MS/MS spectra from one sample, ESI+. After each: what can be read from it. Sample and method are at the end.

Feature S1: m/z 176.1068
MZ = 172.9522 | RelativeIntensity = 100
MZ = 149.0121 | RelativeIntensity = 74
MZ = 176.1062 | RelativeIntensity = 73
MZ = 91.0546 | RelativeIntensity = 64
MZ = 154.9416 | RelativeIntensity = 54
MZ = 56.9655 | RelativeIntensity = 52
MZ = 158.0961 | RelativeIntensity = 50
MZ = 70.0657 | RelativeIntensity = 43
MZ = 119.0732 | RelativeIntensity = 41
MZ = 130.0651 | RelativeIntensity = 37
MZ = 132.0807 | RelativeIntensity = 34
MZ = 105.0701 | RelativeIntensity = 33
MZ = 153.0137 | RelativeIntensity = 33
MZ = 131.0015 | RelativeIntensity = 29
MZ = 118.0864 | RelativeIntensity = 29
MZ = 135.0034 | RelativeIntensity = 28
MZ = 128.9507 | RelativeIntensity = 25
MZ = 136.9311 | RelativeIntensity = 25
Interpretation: Tentative composition C11H14NO+. Retention time: 40 s.

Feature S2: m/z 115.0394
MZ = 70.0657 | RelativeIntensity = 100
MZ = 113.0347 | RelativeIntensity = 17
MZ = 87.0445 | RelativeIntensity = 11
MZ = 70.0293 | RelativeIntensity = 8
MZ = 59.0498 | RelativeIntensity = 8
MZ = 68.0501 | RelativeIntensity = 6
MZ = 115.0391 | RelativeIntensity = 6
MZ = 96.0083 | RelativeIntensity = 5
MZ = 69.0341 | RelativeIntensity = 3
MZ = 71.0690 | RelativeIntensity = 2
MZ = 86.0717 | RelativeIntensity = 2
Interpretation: Neutral losses: CO to 87.0445. Fragments with one fitting formula: 87.0445 C4H7O2+, 70.0293 C3H4NO+, 59.0498 C3H7O+. Formula: undetermined. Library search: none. Retention time: 40 s.

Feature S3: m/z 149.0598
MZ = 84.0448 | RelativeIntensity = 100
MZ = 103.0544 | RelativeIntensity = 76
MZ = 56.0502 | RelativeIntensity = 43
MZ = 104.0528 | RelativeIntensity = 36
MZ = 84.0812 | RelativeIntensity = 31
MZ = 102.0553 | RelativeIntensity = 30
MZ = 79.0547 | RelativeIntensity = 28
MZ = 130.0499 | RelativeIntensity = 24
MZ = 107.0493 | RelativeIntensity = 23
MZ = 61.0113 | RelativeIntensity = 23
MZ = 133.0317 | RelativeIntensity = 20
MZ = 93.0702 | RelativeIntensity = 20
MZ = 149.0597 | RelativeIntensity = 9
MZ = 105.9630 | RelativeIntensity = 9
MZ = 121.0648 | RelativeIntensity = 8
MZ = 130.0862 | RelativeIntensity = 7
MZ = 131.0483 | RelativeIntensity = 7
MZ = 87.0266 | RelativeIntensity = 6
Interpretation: Neutral losses: C2H2O to 107.0493, CH2O2 to 103.0544. Fragments with one fitting formula: 103.0544 C8H7+, 93.0702 C7H9+, 84.0812 C5H10N+, 79.0547 C6H7+, 56.0502 C3H6N+. Commonly read as 84.0812 (lysine or pipecolate immonium), though other structures fit. Formula: undetermined. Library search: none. Retention time: 41 s.

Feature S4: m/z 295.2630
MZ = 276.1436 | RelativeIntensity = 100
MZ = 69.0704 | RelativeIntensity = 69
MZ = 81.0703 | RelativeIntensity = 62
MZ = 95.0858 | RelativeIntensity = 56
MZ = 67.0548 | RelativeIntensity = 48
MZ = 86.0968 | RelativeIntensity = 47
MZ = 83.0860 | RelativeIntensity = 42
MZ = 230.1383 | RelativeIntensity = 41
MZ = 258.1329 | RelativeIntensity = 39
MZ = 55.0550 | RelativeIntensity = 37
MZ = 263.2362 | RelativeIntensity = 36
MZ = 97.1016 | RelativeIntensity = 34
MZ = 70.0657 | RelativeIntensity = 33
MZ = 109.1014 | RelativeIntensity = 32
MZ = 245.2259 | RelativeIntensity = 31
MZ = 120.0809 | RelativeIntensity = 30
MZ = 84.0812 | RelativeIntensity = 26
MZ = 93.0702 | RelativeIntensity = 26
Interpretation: Fragments with one fitting formula: 109.1014 C8H13+, 97.1016 C7H13+, 95.0858 C7H11+, 93.0702 C7H9+, 86.0968 C5H12N+, 84.0812 C5H10N+, 83.0860 C6H11+, 81.0703 C6H9+, 70.0657 C4H8N+, 69.0704 C5H9+, 67.0548 C5H7+, 55.0550 C4H7+. Commonly read as 86.0968 (leucine or isoleucine immonium), 84.0812 (lysine or pipecolate immonium), 70.0657 (proline immonium), though other structures fit. Formula: undetermined. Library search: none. Retention time: 41 s.

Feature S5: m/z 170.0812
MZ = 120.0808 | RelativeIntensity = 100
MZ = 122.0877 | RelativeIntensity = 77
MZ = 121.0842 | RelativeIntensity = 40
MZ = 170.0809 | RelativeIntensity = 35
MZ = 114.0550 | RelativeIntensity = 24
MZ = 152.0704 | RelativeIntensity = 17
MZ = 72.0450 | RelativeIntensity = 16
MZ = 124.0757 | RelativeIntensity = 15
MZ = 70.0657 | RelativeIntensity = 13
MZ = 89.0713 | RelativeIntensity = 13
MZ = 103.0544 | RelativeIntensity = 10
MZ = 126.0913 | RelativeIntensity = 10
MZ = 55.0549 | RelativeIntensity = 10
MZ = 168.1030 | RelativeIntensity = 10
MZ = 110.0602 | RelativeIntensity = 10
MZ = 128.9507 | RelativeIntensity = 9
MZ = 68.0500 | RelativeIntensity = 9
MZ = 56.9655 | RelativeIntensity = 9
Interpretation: The ion is C8H12NO3+. A better scan would help confirm this. Retention time: 41 s.

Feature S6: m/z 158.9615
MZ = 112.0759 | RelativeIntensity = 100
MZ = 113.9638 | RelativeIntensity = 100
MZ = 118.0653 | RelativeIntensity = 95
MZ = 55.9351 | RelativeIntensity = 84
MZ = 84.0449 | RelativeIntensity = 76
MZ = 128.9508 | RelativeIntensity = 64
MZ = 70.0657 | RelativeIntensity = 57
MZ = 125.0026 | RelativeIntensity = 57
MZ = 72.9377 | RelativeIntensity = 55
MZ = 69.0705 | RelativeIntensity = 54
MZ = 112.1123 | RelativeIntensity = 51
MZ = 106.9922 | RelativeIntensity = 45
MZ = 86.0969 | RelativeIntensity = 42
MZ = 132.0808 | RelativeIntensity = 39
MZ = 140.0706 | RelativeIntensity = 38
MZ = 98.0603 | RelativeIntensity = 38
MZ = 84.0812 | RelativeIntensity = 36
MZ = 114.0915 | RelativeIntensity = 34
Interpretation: Likely iron adduct ion: FeC3H5NO3+. Retention time: 43 s.

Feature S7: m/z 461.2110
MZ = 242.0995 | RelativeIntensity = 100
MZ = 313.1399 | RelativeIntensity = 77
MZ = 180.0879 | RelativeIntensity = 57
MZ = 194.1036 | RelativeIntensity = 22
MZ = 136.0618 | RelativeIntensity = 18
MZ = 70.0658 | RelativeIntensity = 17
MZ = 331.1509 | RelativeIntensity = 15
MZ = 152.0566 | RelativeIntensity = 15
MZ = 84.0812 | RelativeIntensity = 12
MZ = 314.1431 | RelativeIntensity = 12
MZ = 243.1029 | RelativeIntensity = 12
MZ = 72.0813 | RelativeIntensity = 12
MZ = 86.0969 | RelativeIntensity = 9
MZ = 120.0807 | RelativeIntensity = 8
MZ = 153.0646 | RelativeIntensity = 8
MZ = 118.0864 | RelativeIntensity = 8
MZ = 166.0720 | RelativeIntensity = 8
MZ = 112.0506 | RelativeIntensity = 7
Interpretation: Tentative formulas, best first: C19H30N6NaO6+ 0.53. The first would be C19H30N6O6 as [M+Na]+. Under C19H30N6NaO6+: fragments: 242.0995 C9H17NNaO5+, 136.0618 C5H6N5+, 120.0807 C8H10N+, 118.0864 C5H12NO2+, 112.0506 C4H6N3O+, 86.0969 C5H12N+, 84.0812 C5H10N+, 72.0813 C4H10N+, 70.0658 C4H8N+. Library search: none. Retention time: 46 s.

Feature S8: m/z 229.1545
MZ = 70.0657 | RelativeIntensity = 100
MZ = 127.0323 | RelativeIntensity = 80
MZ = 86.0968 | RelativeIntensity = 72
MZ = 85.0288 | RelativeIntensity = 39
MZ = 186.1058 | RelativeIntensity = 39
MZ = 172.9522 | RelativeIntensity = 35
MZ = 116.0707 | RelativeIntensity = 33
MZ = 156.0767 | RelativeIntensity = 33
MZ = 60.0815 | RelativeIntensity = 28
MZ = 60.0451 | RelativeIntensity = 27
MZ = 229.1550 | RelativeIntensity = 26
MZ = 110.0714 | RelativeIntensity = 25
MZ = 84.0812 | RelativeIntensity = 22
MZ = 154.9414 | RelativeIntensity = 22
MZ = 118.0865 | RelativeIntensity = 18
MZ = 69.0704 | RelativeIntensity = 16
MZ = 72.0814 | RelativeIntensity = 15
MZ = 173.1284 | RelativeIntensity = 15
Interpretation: C11H21N2O3+; most likely C11H20N2O3 as [M+H]+. No structure assigned. Likely class: Carboxylic acids and derivatives. Retention time: 47 s.
Fragment ions: 229.1550 C11H21N2O3+ (precursor); 173.1284 C8H17N2O2+; 118.0865 C5H12NO2+; 116.0707 C5H10NO2+; 86.0968 C5H12N+; 85.0288 C4H5O2+; 84.0812 C5H10N+; 72.0814 C4H10N+; 70.0657 C4H8N+; 69.0704 C5H9+; 60.0815 C3H10N+; 60.0451 C2H6NO+

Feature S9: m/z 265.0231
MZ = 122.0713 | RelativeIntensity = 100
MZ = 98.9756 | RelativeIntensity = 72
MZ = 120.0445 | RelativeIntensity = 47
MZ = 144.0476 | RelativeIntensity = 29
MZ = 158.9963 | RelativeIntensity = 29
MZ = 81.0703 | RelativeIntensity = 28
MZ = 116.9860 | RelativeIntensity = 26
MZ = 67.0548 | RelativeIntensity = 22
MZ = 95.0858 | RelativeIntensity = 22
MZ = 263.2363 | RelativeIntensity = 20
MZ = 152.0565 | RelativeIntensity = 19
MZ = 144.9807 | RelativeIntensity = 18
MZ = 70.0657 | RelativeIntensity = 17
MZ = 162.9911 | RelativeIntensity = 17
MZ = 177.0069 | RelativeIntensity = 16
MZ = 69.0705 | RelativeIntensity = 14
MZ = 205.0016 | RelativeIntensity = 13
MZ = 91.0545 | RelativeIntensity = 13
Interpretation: Neutral losses: C2H4O2 to 205.0016. Fragments with one fitting formula: 70.0657 C4H8N+. Commonly read as 70.0657 (proline immonium), though other structures fit. Formula: undetermined. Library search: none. Retention time: 47 s.

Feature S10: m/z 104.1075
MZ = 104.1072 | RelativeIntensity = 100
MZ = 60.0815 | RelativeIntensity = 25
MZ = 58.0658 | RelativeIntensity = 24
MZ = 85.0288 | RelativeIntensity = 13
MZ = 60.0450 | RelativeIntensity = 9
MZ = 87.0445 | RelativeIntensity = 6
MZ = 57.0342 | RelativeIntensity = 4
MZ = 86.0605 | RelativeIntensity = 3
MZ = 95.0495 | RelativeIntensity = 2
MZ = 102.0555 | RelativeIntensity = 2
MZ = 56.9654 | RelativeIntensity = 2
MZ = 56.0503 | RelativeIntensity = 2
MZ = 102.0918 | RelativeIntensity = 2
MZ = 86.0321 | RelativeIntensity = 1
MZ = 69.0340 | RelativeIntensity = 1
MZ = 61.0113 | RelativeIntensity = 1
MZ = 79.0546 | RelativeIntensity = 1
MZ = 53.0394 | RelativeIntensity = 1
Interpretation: Tentative composition C5H14NO+. Retention time: 48 s.
Fragment ions: 104.1072 C5H14NO+ (precursor); 60.0815 C3H10N+; 60.0450 C2H6NO+; 58.0658 C3H8N+; 57.0342 C3H5O+; 56.0503 C3H6N+; 53.0394 C4H5+

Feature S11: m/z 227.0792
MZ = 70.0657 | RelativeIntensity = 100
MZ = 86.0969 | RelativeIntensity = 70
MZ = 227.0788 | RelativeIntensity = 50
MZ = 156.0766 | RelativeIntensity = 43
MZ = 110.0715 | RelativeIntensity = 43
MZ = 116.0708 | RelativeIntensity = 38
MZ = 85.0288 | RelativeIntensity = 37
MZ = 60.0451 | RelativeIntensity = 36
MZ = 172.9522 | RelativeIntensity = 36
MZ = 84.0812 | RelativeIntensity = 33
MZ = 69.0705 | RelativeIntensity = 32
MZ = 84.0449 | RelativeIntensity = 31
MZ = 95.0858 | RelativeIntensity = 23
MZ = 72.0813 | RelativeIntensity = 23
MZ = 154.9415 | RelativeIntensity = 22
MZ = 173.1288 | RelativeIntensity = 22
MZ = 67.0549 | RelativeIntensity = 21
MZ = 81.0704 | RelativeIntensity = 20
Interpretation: Tentative composition C11H12N2NaO2+. The call may need more than this one scan. Retention time: 48 s.
Fragment ions: 227.0788 C11H12N2NaO2+ (precursor); 116.0708 C5H10NO2+; 95.0858 C7H11+; 85.0288 C4H5O2+; 84.0812 C5H10N+; 84.0449 C4H6NO+; 81.0704 C6H9+; 70.0657 C4H8N+; 69.0705 C5H9+; 67.0549 C5H7+; 60.0451 C2H6NO+
Chance of each structure for C11H12N2O2 [M+Na]+: Tryptophan, NC(Cc1c[nH]c2ccccc12)C(=O)O, p=22%; other, p=78%

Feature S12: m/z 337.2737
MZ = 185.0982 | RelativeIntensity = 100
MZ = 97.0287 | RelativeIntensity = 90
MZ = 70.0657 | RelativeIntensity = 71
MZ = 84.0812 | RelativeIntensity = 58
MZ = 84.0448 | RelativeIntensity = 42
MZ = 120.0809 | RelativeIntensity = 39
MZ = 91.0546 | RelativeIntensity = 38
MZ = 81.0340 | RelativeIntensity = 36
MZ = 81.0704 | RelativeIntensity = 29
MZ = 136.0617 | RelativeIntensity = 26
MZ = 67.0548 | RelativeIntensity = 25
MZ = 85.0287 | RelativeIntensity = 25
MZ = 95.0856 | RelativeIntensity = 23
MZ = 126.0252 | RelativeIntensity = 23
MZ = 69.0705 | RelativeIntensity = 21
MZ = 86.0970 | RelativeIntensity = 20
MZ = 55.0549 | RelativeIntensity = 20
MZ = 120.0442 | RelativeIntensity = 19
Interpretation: Fragments with one fitting formula: 120.0809 C8H10N+, 97.0287 C5H5O2+, 95.0856 C7H11+, 91.0546 C7H7+, 86.0970 C5H12N+, 85.0287 C4H5O2+, 84.0812 C5H10N+, 84.0448 C4H6NO+, 81.0704 C6H9+, 81.0340 C5H5O+, 70.0657 C4H8N+, 69.0705 C5H9+, 67.0548 C5H7+, 55.0549 C4H7+. Commonly read as 120.0809 (phenylalanine immonium), 91.0546 (benzyl or tropylium), 86.0970 (leucine or isoleucine immonium), though other structures fit. Formula: undetermined. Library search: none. Retention time: 49 s.

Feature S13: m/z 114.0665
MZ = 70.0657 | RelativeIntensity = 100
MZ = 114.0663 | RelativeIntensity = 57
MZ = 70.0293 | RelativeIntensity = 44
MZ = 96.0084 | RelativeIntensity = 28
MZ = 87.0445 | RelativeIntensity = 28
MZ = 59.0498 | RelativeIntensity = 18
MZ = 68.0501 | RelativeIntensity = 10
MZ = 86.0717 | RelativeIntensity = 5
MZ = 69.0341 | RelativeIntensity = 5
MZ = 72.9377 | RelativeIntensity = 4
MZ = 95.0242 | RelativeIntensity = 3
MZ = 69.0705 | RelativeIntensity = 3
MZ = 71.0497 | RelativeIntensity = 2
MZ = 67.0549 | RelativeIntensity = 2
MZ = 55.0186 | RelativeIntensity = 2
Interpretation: Tentative composition C4H8N3O+. Retention time: 50 s.

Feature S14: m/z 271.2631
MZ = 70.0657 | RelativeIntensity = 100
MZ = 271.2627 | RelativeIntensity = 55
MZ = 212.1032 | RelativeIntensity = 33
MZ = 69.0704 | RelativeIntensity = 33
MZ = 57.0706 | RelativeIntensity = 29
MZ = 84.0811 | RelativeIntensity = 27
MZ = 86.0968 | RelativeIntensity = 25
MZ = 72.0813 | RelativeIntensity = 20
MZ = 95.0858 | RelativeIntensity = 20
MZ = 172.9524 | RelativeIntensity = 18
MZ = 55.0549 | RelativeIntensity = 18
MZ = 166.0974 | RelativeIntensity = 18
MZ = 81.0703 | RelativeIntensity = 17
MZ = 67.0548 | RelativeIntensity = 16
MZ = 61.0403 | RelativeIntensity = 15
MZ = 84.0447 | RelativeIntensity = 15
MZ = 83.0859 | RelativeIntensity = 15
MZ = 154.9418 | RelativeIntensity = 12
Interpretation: Fragments with one fitting formula: 83.0859 C6H11+, 70.0657 C4H8N+, 69.0704 C5H9+, 67.0548 C5H7+, 57.0706 C4H9+, 55.0549 C4H7+. Commonly read as 70.0657 (proline immonium), though other structures fit. Formula: undetermined. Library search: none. Retention time: 50 s.

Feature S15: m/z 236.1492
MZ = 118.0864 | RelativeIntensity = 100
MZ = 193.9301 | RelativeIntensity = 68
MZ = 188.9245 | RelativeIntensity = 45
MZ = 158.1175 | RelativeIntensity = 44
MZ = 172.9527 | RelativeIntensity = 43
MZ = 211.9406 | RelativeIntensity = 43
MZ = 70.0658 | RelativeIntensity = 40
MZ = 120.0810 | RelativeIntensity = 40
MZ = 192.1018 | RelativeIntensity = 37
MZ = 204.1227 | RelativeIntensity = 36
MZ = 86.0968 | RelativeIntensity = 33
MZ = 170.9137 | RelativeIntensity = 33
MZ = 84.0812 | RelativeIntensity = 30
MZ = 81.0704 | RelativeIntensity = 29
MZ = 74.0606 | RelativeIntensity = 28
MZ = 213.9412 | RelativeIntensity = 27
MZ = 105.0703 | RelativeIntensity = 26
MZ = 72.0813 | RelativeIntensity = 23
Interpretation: Tentative composition C10H22NO5+. Retention time: 51 s.
Fragment ions: 204.1227 C9H18NO4+; 158.1175 C8H16NO2+; 120.0810 C8H10N+; 118.0864 C5H12NO2+; 105.0703 C8H9+; 86.0968 C5H12N+; 84.0812 C5H10N+; 81.0704 C6H9+; 74.0606 C3H8NO+; 72.0813 C4H10N+; 70.0658 C4H8N+

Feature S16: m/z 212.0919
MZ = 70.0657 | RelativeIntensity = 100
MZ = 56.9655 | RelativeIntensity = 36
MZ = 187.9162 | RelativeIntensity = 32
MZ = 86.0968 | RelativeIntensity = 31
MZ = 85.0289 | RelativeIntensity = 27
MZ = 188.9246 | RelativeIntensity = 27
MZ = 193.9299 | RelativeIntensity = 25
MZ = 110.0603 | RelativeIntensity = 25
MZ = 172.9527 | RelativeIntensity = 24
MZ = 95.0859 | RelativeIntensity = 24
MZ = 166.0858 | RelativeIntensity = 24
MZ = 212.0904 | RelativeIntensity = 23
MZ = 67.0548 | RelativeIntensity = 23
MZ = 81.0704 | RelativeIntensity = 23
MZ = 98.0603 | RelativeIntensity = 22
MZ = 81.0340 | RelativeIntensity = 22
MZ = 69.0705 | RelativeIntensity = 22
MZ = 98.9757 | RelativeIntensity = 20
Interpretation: Tentative composition C10H14NO4+. Retention time: 53 s.
Fragment ions: 212.0904 C10H14NO4+ (precursor); 166.0858 C9H12NO2+; 110.0603 C6H8NO+; 98.0603 C5H8NO+; 95.0859 C7H11+; 85.0289 C4H5O2+; 81.0704 C6H9+; 81.0340 C5H5O+; 70.0657 C4H8N+; 69.0705 C5H9+; 67.0548 C5H7+
Chance of each structure for C10H13NO4 [M+H]+: Farinomalein, CC(C)C1=CC(=O)N(CCC(=O)O)C1=O, p=15%; other, p=85%

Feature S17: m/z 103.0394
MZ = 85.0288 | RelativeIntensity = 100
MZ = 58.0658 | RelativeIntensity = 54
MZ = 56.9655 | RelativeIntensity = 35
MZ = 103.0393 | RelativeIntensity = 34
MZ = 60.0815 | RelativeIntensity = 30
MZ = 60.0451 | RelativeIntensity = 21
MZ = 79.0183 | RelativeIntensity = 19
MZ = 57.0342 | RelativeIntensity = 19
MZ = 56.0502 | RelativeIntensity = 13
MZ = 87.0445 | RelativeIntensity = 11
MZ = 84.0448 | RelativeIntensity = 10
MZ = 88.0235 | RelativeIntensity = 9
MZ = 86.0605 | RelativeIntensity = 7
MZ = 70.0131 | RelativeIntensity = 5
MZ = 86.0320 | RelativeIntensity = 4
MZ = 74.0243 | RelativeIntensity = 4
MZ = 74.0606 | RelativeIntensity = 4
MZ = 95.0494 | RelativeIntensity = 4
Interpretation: C4H7O3+; most likely C4H6O3 as [M+H]+. No structure assigned. Retention time: 53 s.

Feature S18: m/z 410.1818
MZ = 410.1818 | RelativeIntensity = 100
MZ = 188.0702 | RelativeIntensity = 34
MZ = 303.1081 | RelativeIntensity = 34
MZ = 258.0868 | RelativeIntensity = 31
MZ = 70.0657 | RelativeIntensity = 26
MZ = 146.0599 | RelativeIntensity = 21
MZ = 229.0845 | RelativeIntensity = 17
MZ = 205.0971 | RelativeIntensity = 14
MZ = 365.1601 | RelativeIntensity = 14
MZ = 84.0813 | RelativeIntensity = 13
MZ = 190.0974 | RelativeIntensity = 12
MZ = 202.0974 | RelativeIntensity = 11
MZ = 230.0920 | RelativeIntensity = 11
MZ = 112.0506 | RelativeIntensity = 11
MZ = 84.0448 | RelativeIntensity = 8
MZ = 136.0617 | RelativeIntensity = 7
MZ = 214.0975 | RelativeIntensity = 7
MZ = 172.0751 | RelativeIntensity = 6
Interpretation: Neutral losses: CH3NO to 365.1601. Fragments with one fitting formula: 112.0506 C4H6N3O+, 84.0813 C5H10N+, 84.0448 C4H6NO+, 70.0657 C4H8N+. Commonly read as 84.0813 (lysine or pipecolate immonium), 84.0448 (glutamate or glutamine fragment), 70.0657 (proline immonium), though other structures fit. Tentative formulas, best first: C21H24N5O4+ 0.45. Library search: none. Retention time: 53 s.

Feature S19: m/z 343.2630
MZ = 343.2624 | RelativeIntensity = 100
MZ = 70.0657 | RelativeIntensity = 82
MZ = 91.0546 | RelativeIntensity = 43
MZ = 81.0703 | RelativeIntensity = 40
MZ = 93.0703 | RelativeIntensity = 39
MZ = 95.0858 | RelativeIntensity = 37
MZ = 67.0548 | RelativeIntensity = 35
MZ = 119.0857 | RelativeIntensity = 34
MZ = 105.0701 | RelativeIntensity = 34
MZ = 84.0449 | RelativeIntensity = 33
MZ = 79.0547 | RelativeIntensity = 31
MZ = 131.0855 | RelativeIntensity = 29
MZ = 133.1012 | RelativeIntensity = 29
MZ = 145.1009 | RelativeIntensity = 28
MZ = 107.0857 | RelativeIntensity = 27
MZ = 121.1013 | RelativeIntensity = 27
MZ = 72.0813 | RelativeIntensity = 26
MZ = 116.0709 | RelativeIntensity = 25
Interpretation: Fragments with one fitting formula: 145.1009 C11H13+, 133.1012 C10H13+, 131.0855 C10H11+, 121.1013 C9H13+, 119.0857 C9H11+, 116.0709 C5H10NO2+, 107.0857 C8H11+, 105.0701 C8H9+, 95.0858 C7H11+, 93.0703 C7H9+, 91.0546 C7H7+, 84.0449 C4H6NO+, 81.0703 C6H9+, 79.0547 C6H7+, 72.0813 C4H10N+, 70.0657 C4H8N+, 67.0548 C5H7+. Commonly read as 91.0546 (benzyl or tropylium), 84.0449 (glutamate or glutamine fragment), 70.0657 (proline immonium), though other structures fit. Formula: undetermined. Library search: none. Retention time: 54 s.

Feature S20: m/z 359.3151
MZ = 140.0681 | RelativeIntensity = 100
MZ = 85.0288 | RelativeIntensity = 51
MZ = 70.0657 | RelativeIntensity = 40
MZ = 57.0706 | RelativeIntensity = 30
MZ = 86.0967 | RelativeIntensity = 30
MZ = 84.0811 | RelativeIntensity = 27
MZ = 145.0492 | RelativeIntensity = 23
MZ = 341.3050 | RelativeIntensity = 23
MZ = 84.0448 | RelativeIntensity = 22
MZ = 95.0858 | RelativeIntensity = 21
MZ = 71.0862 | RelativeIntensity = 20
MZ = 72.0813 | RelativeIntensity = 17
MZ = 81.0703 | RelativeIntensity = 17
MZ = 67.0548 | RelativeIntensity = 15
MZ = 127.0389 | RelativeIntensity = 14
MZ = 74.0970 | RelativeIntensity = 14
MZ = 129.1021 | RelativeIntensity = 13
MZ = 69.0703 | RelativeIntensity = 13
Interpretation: Neutral losses: H2O to 341.3050. Fragments with one fitting formula: 95.0858 C7H11+, 86.0967 C5H12N+, 85.0288 C4H5O2+, 84.0811 C5H10N+, 84.0448 C4H6NO+, 81.0703 C6H9+, 74.0970 C4H12N+, 72.0813 C4H10N+, 71.0862 C5H11+, 70.0657 C4H8N+, 69.0703 C5H9+, 67.0548 C5H7+, 57.0706 C4H9+. Commonly read as 86.0967 (leucine or isoleucine immonium), 84.0811 (lysine or pipecolate immonium), 84.0448 (glutamate or glutamine fragment), though other structures fit. Formula: undetermined. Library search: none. Retention time: 55 s.

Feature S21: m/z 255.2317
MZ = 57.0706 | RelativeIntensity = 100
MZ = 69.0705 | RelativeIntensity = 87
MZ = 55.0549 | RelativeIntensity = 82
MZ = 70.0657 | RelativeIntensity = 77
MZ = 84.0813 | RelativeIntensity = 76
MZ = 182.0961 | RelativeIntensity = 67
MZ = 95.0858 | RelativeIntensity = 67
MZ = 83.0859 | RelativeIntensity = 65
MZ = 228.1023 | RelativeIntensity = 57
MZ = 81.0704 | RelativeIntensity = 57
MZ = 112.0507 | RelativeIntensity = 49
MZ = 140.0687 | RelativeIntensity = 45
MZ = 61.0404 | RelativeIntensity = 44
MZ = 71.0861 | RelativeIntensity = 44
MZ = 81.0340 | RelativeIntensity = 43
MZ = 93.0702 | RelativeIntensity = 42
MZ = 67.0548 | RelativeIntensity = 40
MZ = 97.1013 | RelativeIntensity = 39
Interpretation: Fragments with one fitting formula: 97.1013 C7H13+, 95.0858 C7H11+, 83.0859 C6H11+, 81.0704 C6H9+, 71.0861 C5H11+, 69.0705 C5H9+, 67.0548 C5H7+, 57.0706 C4H9+, 55.0549 C4H7+. Formula: undetermined. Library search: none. Retention time: 56 s.

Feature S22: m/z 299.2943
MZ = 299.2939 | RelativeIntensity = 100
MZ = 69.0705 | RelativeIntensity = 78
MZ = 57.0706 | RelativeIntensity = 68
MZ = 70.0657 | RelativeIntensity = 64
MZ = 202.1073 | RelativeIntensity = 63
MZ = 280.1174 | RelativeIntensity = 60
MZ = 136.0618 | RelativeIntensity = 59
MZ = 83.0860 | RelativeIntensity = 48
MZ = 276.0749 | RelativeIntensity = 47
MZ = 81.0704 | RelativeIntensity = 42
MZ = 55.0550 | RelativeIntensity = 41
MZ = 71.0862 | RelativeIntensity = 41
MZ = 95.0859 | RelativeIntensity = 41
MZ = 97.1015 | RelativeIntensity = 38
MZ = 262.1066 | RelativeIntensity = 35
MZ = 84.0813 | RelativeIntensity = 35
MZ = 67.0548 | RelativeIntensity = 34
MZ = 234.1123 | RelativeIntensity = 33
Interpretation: Fragments with one fitting formula: 97.1015 C7H13+, 95.0859 C7H11+, 84.0813 C5H10N+, 83.0860 C6H11+, 81.0704 C6H9+, 71.0862 C5H11+, 70.0657 C4H8N+, 69.0705 C5H9+, 67.0548 C5H7+, 57.0706 C4H9+, 55.0550 C4H7+. Commonly read as 84.0813 (lysine or pipecolate immonium), 70.0657 (proline immonium), though other structures fit. Formula: undetermined. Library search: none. Retention time: 56 s.

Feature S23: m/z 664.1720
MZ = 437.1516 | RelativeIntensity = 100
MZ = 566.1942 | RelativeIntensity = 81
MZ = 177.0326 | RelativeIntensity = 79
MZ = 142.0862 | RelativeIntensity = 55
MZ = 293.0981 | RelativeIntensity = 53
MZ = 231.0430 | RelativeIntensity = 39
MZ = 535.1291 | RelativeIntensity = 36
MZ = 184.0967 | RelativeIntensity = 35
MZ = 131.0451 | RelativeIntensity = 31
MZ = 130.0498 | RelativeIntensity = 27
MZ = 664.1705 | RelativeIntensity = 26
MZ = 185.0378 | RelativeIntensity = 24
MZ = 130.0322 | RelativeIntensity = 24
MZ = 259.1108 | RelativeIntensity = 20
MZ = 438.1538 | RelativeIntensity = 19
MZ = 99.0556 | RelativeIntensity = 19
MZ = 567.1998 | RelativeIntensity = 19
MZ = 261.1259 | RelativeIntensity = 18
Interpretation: Neutral losses: C5H7NO3 to 535.1291. Fragments with one fitting formula: 130.0498 C5H8NO3+, 99.0556 C4H7N2O+. Formula: undetermined. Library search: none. Retention time: 57 s.

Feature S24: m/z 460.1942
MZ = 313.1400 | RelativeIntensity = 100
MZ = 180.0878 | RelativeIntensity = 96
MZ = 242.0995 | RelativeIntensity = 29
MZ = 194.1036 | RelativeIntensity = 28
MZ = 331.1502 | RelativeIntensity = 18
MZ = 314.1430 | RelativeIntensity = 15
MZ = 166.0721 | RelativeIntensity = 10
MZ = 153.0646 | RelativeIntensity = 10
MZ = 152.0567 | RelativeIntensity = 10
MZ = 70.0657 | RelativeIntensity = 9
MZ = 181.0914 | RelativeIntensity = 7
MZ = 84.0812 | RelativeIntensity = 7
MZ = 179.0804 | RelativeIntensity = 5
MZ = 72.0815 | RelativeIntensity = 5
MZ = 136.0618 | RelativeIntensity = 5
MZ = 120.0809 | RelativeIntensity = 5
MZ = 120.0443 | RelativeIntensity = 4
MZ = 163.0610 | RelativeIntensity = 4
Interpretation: [M+H]+ of C20H25N7O6, probably 5-methyltetrahydrofolic acid, CN1c2c(nc(N)[nH]c2=O)NCC1CNc1ccc(C(=O)NC(CCC(=O)O)C(=O)O)cc1. Likely class: Pteridines and derivatives. Retention time: 57 s.
Fragment ions: 242.0995 C7H12N7O3+; 153.0646 C5H7N5O+•; 152.0567 C5H6N5O+; 136.0618 C5H6N5+; 120.0809 C8H10N+; 120.0443 C7H6NO+; 84.0812 C5H10N+; 72.0815 C4H10N+; 70.0657 C4H8N+
Chance of each structure for C20H25N7O6 [M+H]+: 5-methyltetrahydrofolic acid, CN1c2c(nc(N)[nH]c2=O)NCC1CNc1ccc(C(=O)NC(CCC(=O)O)C(=O)O)cc1, p=75%; Nc1nc2c(c(=O)[nH]1)NC(CCNc1ccc(C(=O)NC(CCC(=O)O)C(=O)O)cc1)CN2, p=6%; NC1NC(=O)C2=C(NCC3CN(c4ccc(C(=O)NC(CCC(=O)O)C(=O)O)cc4)CN23)N1, p=6%; Cn1c(N)nc(=O)c2c1NCC(CNc1ccc(C(=O)NC(CCC(=O)O)C(=O)O)cc1)N2, p=4%; other, p=9%

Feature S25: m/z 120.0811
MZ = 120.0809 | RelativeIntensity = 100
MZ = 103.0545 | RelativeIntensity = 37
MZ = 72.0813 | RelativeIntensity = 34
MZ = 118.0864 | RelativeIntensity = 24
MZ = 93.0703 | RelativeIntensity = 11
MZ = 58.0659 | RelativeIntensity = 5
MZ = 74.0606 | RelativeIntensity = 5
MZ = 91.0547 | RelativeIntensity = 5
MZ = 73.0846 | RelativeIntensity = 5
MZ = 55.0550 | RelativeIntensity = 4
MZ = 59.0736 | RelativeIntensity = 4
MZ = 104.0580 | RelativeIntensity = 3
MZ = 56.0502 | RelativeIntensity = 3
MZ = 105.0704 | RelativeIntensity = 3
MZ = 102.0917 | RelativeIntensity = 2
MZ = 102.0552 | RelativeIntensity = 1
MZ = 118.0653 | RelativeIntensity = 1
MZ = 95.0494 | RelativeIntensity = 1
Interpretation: The ion is C8H10N+. Retention time: 58 s.

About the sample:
Organism: Mus musculus
Mass spectrometer: Q Exactive Plus
Sample: time: 17 days after infection; material: liver; treatment: infected, benznidazole; strain: C3H/HeJ; method: C8 column, positive mode, Q Exactive Plus; health: acute Chagas disease
Project: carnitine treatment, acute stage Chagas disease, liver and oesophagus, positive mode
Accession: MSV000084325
